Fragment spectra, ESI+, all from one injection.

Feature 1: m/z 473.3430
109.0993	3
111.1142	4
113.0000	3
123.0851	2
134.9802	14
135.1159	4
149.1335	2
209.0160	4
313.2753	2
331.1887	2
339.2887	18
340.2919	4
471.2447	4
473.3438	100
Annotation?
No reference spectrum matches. No confident formula. Low-mass fragments fit 135.1159 C10H15+. RT 577 s.

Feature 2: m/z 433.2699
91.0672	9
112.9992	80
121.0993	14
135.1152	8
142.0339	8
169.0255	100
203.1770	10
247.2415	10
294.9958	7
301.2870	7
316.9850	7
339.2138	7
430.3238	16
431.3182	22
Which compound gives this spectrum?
Ion formula probably C22H42O6P+. (p = 0.56). RT 578 s.
Ranked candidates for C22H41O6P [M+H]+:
- CCCCCCCCC=CCCCCCCCC(=O)OCC1COP(=O)(OC)O1, p=9%
- CCCCCCCCC=CCCCCCCCC(=O)OC1COP(=O)(O)CC1O, p=8%
- other, p=83%
Peak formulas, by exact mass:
- 112.9992: CH6O4P+
- 169.0255: C4H10O5P+
- 247.2415: C18H31+

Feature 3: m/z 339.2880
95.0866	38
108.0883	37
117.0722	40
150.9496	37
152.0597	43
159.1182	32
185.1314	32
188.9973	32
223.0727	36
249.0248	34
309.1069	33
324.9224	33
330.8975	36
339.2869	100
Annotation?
Ion formula probably C21H39O3+. Much of the strong signal is not assigned to this ion. RT 581 s.

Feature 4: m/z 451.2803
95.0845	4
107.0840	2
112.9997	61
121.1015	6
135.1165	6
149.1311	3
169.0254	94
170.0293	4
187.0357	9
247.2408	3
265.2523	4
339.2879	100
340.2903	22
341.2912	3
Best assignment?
Tentatively CCCCCCCCC=CCCCCCCCC(=O)OCC(O)COP(=O)(O)OC or a related isomer (C22H43O7P, [M+H]+). Class: Glycerophospholipids. (p = 0.53). RT 583 s.
Ranked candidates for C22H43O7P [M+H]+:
- CCCCCCCCC=CCCCCCCCC(=O)OCC(O)COP(=O)(O)OC, p=53%
- CCCCCCCCC=CCCCCCCCC(=O)OC(CO)COP(=O)(O)OC, p=8%
- other, p=39%
Peak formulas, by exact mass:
- 95.0845: C7H11+
- 112.9997: CH6O4P+
- 121.1015: C9H13+
- 135.1165: C10H15+
- 169.0254: C4H10O5P+
- 187.0357: C4H12O6P+
- 339.2879: C21H39O3+

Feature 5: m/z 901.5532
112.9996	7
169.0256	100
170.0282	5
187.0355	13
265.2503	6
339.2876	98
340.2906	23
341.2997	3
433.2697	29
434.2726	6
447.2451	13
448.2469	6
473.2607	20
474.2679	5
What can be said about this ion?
Ion formula probably C44H87O14P2+. This ion alone may not settle the call. (p = 0.84). RT 585 s.
Peak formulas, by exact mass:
- 112.9996: CH6O4P+
- 169.0256: C4H10O5P+
- 187.0355: C4H12O6P+
- 339.2876: C21H39O3+
- 433.2697: C22H42O6P+

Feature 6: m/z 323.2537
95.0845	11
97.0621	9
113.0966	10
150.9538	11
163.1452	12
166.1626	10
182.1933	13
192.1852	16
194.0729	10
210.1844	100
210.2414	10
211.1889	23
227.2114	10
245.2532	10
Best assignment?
Ion formula probably C18H36NaO3+. This scan alone may not settle the call. Much of the strong signal is not assigned to this ion. RT 586 s.

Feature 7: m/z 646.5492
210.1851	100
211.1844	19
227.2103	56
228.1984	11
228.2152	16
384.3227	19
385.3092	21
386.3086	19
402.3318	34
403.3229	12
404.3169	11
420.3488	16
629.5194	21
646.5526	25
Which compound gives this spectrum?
Ion formula probably C39H72N3O4+. (p = 0.53). RT 588 s.
Peak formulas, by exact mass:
- 210.1851: C13H24NO+
- 227.2103: C13H27N2O+
- 385.3092: C26H41O2+
- 402.3318: C21H44N3O4+
- 404.3169: C25H42NO3+
- 646.5526: C39H72N3O4+ precursor

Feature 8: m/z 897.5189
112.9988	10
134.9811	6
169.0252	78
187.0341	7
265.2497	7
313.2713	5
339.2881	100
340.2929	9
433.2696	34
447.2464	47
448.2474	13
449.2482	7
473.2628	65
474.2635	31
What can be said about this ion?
Ion formula probably C44H83O14P2+. This ion alone may not settle the call. (p = 0.67). RT 588 s.
Peak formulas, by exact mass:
- 112.9988: CH6O4P+
- 169.0252: C4H10O5P+
- 313.2713: C19H37O3+
- 339.2881: C21H39O3+
- 433.2696: C22H42O6P+
- 473.2628: C24H42O7P+

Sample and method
Species: Homo sapiens
MS platform: maXis
Preparation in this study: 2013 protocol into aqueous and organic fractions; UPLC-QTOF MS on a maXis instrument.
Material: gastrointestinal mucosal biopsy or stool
Method: aqueous extract, maXis
Dataset: Human dataset
Keywords: Human, Gastrointestinal tract
